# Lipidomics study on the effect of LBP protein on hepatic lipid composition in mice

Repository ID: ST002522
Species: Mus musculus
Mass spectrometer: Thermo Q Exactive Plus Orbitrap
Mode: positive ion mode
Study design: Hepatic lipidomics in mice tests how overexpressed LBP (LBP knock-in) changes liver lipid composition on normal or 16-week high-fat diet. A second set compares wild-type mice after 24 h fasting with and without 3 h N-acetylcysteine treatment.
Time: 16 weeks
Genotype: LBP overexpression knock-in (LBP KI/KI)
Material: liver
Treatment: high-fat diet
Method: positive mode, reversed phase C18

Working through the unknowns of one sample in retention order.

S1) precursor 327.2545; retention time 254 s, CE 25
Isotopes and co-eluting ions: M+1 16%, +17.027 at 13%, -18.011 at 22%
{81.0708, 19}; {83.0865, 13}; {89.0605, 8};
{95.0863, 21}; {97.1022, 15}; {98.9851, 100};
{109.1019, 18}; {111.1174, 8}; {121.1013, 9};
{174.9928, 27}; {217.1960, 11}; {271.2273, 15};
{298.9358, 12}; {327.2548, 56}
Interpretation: Ion formula C19H35O4+; adduct and structure open. A better scan would help confirm this.

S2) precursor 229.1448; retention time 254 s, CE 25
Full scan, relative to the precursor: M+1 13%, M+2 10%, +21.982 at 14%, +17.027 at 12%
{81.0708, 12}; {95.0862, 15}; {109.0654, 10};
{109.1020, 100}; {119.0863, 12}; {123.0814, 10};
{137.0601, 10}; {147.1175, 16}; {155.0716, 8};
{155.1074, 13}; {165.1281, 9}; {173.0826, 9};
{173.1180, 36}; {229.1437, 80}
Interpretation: Small ions: 173.0826 C8H13O4+, 155.0716 C8H11O3+, 123.0814 C8H11O+, 109.1020 C8H13+, 109.0654 C7H9O+, 95.0862 C7H11+, 81.0708 C6H9+.

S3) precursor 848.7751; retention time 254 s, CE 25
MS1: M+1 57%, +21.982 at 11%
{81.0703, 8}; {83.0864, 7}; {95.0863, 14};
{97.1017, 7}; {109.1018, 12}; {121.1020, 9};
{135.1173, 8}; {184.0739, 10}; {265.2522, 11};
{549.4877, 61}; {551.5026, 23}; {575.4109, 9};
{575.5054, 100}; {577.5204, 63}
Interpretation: Ion formula C53H102NO6+; adduct and structure open.

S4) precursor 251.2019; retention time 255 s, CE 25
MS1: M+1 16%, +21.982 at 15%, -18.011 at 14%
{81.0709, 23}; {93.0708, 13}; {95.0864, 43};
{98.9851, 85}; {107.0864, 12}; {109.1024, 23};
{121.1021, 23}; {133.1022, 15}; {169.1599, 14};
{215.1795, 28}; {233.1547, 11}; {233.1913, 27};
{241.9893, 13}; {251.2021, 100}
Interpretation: Ion formula C16H27O2+; adduct and structure open. Confidence 1.00.
Annotated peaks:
251.2021 precursor
233.1913 C16H25O+
169.1599 C11H21O+
133.1022 C10H13+
109.1024 C8H13+
107.0864 C8H11+
95.0864 C7H11+
93.0708 C7H9+
81.0709 C6H9+

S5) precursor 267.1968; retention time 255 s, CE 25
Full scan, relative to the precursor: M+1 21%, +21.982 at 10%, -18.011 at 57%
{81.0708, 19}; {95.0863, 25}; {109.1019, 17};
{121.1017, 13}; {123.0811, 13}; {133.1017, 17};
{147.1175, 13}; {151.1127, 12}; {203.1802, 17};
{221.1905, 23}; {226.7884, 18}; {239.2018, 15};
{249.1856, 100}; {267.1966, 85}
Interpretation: Ion formula C16H27O3+; adduct and structure open. Confidence 1.00.
Annotated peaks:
267.1966 precursor
239.2018 C15H27O2+
203.1802 C15H23+
151.1127 C10H15O+
147.1175 C11H15+
133.1017 C10H13+
123.0811 C8H11O+
109.1019 C8H13+
95.0863 C7H11+
81.0708 C6H9+

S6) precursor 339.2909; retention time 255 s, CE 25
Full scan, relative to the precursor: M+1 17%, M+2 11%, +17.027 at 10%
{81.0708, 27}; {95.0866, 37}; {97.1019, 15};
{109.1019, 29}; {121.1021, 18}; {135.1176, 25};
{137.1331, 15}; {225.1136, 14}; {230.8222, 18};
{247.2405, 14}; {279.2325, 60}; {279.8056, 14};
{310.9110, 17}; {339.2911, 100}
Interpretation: Tentative composition C21H39O3+. Possibly formed in the source. Confidence 0.62.
Annotated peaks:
339.2911 precursor
137.1331 C10H17+
135.1176 C10H15+
109.1019 C8H13+
97.1019 C7H13+
95.0866 C7H11+
81.0708 C6H9+

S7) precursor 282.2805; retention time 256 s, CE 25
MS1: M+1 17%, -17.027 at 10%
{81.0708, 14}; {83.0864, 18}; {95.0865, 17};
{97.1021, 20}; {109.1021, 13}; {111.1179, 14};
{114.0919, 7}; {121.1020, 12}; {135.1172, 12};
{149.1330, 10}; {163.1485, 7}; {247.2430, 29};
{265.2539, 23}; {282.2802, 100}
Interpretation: Ion formula C18H36NO+; adduct and structure open. Likely class: Fatty Acyls. Confidence 1.00.
Annotated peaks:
282.2802 precursor
265.2539 C18H33O+
149.1330 C11H17+
135.1172 C10H15+
114.0919 C6H12NO+
111.1179 C8H15+
109.1021 C8H13+
97.1021 C7H13+
95.0865 C7H11+
83.0864 C6H11+
81.0708 C6H9+

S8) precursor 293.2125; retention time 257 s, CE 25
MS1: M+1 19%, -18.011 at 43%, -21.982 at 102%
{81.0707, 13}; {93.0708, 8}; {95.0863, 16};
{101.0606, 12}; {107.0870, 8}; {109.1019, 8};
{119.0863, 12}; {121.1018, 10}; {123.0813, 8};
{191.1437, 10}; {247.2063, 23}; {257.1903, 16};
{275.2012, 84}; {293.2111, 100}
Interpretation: Small ions: 123.0813 C8H11O+, 119.0863 C9H11+, 109.1019 C8H13+, 107.0870 C8H11+, 101.0606 C5H9O2+, 95.0863 C7H11+, 93.0708 C7H9+, 81.0707 C6H9+.

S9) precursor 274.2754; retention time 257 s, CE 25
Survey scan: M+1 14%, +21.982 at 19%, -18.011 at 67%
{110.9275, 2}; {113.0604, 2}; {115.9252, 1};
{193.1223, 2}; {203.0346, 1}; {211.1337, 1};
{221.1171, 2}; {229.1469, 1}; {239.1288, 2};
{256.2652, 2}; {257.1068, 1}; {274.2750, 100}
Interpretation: Tentative composition C16H36NO2+.

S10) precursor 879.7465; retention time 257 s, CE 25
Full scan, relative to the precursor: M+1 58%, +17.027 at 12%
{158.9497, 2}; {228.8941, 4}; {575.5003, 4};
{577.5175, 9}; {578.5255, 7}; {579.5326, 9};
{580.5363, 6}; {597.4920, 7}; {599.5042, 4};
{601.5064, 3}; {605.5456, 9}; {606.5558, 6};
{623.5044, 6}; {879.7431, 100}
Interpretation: No annotation.

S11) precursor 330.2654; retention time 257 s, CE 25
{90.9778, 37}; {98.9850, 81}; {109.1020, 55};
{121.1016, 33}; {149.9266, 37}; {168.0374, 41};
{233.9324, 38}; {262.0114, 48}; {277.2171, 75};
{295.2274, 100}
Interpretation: Tentative composition C18H36NO4+. The spectrum may be mixed.

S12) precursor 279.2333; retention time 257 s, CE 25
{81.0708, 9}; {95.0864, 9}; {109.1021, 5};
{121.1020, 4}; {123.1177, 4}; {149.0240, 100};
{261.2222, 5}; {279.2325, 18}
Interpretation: Ion formula C18H31O2+; adduct and structure open. Some main peaks are unassigned, so the spectrum may be mixed. The spectrum may be mixed.

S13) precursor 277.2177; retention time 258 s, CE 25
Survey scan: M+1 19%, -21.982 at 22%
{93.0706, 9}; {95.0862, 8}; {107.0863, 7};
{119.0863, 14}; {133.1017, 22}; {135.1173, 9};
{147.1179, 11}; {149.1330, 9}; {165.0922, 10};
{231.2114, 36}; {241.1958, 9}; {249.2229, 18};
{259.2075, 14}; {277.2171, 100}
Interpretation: Ion formula C18H29O2+; adduct and structure open. Confidence 1.00.
Annotated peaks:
277.2171 precursor
259.2075 C18H27O+
249.2229 C17H29O+
165.0922 C10H13O2+
149.1330 C11H17+
147.1179 C11H15+
135.1173 C10H15+
133.1017 C10H13+
119.0863 C9H11+
107.0863 C8H11+
95.0862 C7H11+
93.0706 C7H9+

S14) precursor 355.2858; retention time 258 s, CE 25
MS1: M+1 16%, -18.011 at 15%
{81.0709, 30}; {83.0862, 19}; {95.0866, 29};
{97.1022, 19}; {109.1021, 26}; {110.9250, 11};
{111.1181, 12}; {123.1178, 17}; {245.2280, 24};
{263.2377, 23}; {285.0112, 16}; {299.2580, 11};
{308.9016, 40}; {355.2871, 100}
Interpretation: Ion formula C21H39O4+; adduct and structure open. Confidence 0.99.
Annotated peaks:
355.2871 precursor
245.2280 C18H29+
123.1178 C9H15+
111.1181 C8H15+
109.1021 C8H13+
97.1022 C7H13+
95.0866 C7H11+
83.0862 C6H11+
81.0709 C6H9+

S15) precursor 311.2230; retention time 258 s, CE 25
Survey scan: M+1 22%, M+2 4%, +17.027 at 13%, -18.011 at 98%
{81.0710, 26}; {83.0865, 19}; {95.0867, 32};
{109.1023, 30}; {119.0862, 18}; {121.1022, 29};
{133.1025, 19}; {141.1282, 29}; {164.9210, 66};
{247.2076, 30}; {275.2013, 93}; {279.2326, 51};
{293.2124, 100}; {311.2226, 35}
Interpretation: Tentative composition C18H31O4+. Confidence 0.90.
Annotated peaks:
311.2226 precursor
293.2124 C18H29O3+
247.2076 C17H27O+
141.1282 C9H17O+
133.1025 C10H13+
119.0862 C9H11+
109.1023 C8H13+
95.0867 C7H11+
83.0865 C6H11+
81.0710 C6H9+

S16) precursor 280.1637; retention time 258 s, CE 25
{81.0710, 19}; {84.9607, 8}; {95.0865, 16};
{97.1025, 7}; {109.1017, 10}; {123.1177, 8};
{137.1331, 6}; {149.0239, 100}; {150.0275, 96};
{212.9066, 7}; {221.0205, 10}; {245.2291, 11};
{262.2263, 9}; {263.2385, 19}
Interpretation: [M+H]+ of C16H22O4; a weak lead is Butyl isobutyl phthalate, CCCCOC(=O)c1ccccc1C(=O)OCC(C)C or something close to it. What was isolated is the M+1 isotope of that ion. Confidence 0.50. The spectrum may be mixed.

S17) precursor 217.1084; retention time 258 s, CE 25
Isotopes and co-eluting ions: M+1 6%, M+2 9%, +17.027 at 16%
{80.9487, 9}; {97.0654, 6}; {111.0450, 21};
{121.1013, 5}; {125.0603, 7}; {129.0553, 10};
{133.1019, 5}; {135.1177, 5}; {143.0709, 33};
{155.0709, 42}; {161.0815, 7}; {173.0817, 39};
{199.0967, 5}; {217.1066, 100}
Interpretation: Small ions: 111.0450 C6H7O2+, 97.0654 C6H9O+.

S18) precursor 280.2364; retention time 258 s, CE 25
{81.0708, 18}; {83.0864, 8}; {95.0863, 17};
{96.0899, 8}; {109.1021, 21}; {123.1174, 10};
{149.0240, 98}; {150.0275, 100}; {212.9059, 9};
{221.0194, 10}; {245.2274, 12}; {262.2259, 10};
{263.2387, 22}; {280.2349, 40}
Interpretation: Ion formula C18H31O2+; adduct and structure open. What was isolated is the M+1 isotope of that ion. The spectrum may be mixed.

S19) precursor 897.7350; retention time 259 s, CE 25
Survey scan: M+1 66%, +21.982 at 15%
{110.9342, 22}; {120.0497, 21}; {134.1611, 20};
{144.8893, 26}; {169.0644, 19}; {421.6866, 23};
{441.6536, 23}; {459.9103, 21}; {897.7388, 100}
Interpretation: Ion formula C55H102KO6+; adduct and structure open. Another ion of the same compound would help confirm this. Some main peaks are unassigned, so the spectrum may be mixed.

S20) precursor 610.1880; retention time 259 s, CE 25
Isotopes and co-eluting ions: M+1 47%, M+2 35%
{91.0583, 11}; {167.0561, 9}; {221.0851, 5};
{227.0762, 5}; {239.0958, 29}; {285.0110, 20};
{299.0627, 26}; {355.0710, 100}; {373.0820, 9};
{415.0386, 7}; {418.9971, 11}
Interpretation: Reads as siloxane background ion. Confidence 0.95.

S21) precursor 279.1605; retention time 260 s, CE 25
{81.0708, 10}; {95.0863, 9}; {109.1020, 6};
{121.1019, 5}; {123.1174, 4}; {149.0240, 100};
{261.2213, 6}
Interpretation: Ion C16H23O4+, likely [M+H]+ of C16H22O4; structure open. Confidence 0.96. The spectrum may be mixed.
Candidates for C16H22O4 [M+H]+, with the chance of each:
Dibutyl phthalate, CCCCOC(=O)c1ccccc1C(=O)OCCCC, p=0.30
Diisobutyl phthalate, CC(C)COC(=O)c1ccccc1C(=O)OCC(C)C, p=0.06
not listed, p=0.64
Annotated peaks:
149.0240 C8H5O3+
123.1174 C9H15+
109.1020 C8H13+
95.0863 C7H11+
81.0708 C6H9+

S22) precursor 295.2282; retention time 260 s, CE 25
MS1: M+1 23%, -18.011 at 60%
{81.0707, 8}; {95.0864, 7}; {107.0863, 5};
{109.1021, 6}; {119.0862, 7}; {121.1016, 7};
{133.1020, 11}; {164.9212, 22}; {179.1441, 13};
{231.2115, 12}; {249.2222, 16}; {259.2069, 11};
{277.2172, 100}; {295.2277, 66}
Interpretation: Ion formula C18H31O3+; adduct and structure open.

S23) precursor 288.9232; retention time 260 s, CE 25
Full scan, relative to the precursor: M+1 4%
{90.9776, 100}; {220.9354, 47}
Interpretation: Reads as inorganic or metal-containing ion. Confidence 0.65.

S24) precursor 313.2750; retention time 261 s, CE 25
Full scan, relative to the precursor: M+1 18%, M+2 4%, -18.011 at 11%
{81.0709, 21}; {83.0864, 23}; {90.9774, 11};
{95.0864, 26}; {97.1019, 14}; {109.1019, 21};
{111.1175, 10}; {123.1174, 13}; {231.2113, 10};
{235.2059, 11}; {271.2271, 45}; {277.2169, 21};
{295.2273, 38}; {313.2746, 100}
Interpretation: Ion formula C19H37O3+; adduct and structure open. Possibly formed in the source. Confidence 0.99.
Annotated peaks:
313.2746 precursor
123.1174 C9H15+
111.1175 C8H15+
109.1019 C8H13+
97.1019 C7H13+
95.0864 C7H11+
83.0864 C6H11+
81.0709 C6H9+

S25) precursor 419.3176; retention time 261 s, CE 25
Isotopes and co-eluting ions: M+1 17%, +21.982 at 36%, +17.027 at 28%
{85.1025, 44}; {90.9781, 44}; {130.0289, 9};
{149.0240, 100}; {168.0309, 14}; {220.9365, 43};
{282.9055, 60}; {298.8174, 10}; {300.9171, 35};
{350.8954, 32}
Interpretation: Ion C26H43O4+, likely [M+H]+ of C26H42O4; structure open. Some main peaks are unassigned, so the spectrum may be mixed.

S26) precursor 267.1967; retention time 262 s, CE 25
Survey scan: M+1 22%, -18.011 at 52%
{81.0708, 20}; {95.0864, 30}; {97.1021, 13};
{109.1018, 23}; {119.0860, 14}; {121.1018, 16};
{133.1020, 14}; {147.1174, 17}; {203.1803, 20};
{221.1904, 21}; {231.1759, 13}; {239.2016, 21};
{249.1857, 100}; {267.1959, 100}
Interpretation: Losses from the precursor: CO to 239.2016, 2 H2O to 231.1759, CH2O2 + H2O to 203.1803. Small ions: 147.1174 C11H15+, 133.1020 C10H13+, 119.0860 C9H11+, 109.1018 C8H13+, 97.1021 C7H13+, 95.0864 C7H11+, 81.0708 C6H9+.

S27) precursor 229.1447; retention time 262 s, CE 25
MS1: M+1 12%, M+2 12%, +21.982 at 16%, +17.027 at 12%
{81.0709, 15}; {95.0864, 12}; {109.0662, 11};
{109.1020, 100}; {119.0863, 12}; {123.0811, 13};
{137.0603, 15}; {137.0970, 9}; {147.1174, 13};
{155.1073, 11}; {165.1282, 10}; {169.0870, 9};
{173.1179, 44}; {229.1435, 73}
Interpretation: Losses from the precursor: CH2O2 + H2O to 165.1282. Small ions: 137.0970 C9H13O+, 109.1020 C8H13+, 109.0662 C7H9O+, 95.0864 C7H11+, 81.0709 C6H9+.

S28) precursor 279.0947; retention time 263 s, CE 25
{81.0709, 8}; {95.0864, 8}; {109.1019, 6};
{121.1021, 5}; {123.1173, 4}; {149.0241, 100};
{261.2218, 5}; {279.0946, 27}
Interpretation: Tentative composition C18H16OP+. A better scan would help confirm this. Some main peaks are unassigned, so the spectrum may be mixed. The spectrum may be mixed.

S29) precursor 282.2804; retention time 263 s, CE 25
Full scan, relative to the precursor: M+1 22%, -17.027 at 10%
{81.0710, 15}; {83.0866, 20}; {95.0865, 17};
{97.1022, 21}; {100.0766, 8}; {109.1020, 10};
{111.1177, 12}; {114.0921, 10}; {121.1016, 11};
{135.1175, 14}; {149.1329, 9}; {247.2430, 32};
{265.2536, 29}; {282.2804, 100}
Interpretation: Ion formula C18H36NO+; adduct and structure open. Likely class: Fatty Acyls. Confidence 1.00.
Annotated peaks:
282.2804 precursor
149.1329 C11H17+
135.1175 C10H15+
114.0921 C6H12NO+
111.1177 C8H15+
109.1020 C8H13+
100.0766 C5H10NO+
97.1022 C7H13+
95.0865 C7H11+
83.0866 C6H11+
81.0710 C6H9+
